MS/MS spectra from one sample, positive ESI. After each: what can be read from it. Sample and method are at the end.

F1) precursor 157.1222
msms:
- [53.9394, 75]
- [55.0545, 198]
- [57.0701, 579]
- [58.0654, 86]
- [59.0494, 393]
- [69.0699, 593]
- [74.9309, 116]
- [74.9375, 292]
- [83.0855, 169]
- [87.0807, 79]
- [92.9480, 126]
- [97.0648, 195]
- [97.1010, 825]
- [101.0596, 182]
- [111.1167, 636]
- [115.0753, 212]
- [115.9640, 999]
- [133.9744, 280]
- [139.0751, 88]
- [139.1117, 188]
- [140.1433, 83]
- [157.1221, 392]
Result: C9H17O2+; most likely C9H16O2 as [M+H]+. No structure assigned. Estimated probability 0.93. RT = 9.1 min.
Peaks: m/z 157.1221 C9H17O2+ precursor | m/z 139.1117 C9H15O+ | m/z 115.0753 C6H11O2+ | m/z 111.1167 C8H15+ | m/z 101.0596 C5H9O2+ | m/z 97.1010 C7H13+ | m/z 97.0648 C6H9O+ | m/z 87.0807 C5H11O+ | m/z 83.0855 C6H11+ | m/z 69.0699 C5H9+ | m/z 59.0494 C3H7O+ | m/z 57.0701 C4H9+ | m/z 55.0545 C4H7+

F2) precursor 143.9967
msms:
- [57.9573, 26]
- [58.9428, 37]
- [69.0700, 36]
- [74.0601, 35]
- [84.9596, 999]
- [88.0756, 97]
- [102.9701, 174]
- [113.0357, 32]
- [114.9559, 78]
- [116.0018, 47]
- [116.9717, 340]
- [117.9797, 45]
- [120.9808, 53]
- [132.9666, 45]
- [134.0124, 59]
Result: Likely inorganic or metal-containing ion. Estimated probability 0.80. RT = 9.0 min

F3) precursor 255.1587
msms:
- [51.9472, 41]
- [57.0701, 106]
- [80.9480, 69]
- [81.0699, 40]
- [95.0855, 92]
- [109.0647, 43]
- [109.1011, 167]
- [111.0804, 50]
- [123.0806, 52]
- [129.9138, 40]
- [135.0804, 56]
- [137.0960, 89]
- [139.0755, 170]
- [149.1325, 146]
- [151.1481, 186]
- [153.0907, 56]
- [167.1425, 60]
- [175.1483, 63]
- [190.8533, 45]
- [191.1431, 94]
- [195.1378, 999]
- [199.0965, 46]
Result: C14H23O4+; most likely C14H22O4 as [M+H]+. No structure assigned. Estimated probability 0.89. RT = 9.1 min.
Peaks: m/z 199.0965 C10H15O4+ | m/z 195.1378 C12H19O2+ | m/z 191.1431 C13H19O+ | m/z 175.1483 C13H19+ | m/z 167.1425 C11H19O+ | m/z 153.0907 C9H13O2+ | m/z 151.1481 C11H19+ | m/z 149.1325 C11H17+ | m/z 139.0755 C8H11O2+ | m/z 137.0960 C9H13O+ | m/z 135.0804 C9H11O+ | m/z 123.0806 C8H11O+ | m/z 111.0804 C7H11O+ | m/z 109.1011 C8H13+ | m/z 109.0647 C7H9O+ | m/z 95.0855 C7H11+ | m/z 57.0701 C4H9+

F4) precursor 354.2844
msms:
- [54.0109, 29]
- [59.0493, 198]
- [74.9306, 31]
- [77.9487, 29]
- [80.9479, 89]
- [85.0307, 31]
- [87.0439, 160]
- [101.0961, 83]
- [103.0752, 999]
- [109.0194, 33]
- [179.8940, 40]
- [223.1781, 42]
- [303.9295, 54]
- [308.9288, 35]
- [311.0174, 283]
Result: Small ions: 103.0752 C5H11O2+, 101.0961 C6H13O+, 87.0439 C4H7O2+, 59.0493 C3H7O+. No confident formula. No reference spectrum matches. RT = 9.0 min

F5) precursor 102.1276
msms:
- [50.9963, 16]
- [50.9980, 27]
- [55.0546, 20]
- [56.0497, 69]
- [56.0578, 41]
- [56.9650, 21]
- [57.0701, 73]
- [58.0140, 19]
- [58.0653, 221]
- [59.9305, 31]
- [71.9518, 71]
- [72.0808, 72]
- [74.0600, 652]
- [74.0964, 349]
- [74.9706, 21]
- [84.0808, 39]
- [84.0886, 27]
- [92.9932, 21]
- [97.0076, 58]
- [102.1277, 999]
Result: Composition C6H16N+; not identified further. RT = 9.0 min

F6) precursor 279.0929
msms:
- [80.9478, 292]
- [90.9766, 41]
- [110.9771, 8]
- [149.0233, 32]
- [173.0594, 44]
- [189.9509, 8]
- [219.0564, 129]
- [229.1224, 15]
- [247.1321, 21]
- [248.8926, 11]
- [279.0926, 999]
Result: Composition C18H16OP+; not identified further. RT = 9.1 min

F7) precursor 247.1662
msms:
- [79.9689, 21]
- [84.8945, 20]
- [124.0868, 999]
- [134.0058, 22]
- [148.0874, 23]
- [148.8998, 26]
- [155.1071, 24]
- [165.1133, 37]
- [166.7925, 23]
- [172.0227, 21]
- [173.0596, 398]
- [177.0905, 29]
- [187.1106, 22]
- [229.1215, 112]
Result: Tentative composition C12H19N6+. The call may need more than this one scan. Estimated probability 0.77. RT = 9.1 min.
Peaks: m/z 124.0868 C6H10N3+

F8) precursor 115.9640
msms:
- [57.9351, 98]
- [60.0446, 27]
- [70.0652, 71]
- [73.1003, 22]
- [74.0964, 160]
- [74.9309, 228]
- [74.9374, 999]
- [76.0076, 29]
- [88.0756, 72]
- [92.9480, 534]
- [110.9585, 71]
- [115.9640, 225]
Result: Likely inorganic or metal-containing ion. Estimated probability 0.80. RT = 9.0 min

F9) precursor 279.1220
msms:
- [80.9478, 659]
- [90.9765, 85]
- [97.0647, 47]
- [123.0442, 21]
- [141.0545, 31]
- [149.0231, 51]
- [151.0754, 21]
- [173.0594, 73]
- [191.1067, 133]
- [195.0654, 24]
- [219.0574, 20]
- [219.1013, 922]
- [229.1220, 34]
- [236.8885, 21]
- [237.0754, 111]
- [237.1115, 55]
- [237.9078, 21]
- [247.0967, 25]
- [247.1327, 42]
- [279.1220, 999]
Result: Precursor loses C3H6 to 237.0754, C2H4O2 to 219.1013. Small ions: 97.0647 C6H9O+. No confident formula. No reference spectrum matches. RT = 9.2 min

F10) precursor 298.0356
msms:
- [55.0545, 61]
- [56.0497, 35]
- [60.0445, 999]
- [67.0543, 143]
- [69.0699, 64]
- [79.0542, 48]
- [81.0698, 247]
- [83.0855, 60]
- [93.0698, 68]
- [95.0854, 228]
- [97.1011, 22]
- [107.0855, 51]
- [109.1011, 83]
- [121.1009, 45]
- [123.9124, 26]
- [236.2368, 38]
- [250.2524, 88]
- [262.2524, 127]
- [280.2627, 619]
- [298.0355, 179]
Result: Small ions: 95.0854 C7H11+, 93.0698 C7H9+, 83.0855 C6H11+, 81.0698 C6H9+, 69.0699 C5H9+, 67.0543 C5H7+, 60.0445 C2H6NO+, 55.0545 C4H7+. No confident formula. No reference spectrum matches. RT = 9.1 min

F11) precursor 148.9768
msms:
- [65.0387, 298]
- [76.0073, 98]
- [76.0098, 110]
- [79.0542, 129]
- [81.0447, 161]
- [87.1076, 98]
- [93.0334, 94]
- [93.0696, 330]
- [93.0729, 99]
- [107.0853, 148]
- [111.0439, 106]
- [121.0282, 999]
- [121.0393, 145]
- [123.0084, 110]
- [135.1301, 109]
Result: No confident formula. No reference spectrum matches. RT = 9.0 min

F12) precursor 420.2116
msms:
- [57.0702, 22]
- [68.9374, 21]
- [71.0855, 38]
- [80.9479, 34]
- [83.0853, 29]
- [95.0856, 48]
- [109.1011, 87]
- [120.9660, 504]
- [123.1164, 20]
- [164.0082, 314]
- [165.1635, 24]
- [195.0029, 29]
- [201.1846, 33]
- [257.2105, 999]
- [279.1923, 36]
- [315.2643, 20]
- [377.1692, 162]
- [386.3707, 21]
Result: Probably PE O-12:0, C17H36NO7P, as [M+Na]+. Estimated probability 0.75. RT = 9.1 min.
Peaks: m/z 377.1692 C15H31NaO7P+ | m/z 257.2105 C15H29O3+ | m/z 164.0082 C2H8NNaO4P+ | m/z 109.1011 C8H13+ | m/z 95.0856 C7H11+

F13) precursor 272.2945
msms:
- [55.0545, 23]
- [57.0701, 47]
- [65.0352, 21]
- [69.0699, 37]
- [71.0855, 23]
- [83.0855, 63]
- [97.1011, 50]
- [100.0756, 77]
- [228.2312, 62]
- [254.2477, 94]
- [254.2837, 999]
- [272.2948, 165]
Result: A weak lead: SPB 17:0;O, C17H37NO, [M+H]+. Estimated probability 0.78. RT = 9.1 min.
Peaks: m/z 272.2948 C17H38NO+ precursor | m/z 254.2837 C17H36N+ | m/z 228.2312 C14H30NO+ | m/z 97.1011 C7H13+ | m/z 83.0855 C6H11+ | m/z 57.0701 C4H9+

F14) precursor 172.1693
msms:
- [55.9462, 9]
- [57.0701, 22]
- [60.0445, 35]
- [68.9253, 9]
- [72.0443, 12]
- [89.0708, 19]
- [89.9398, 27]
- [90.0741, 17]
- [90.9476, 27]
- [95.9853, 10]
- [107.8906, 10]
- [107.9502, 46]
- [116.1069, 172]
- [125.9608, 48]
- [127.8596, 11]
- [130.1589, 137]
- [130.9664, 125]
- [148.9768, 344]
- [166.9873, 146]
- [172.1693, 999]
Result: Composition C10H22NO+; not identified further. RT = 9.0 min

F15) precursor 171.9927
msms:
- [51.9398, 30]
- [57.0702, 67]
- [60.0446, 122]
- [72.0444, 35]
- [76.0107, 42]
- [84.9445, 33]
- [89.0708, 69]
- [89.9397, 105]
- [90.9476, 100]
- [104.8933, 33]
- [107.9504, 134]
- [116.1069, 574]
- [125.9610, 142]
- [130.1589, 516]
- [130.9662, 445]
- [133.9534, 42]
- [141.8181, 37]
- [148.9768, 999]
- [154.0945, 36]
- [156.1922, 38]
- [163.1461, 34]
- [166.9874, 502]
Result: Likely inorganic or metal-containing ion. This scan alone may not settle the call. Estimated probability 0.77. RT = 9.0 min

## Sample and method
Organism: Bacteroides thetaiotaomicron
Genotype: wild type
Treatment: alkyne palmitic acid
Strain: VPI-5482
Method: positive mode, data-dependent MS2
Data set: Labeled B. thetaiotaomicron sphingolipids and host systems
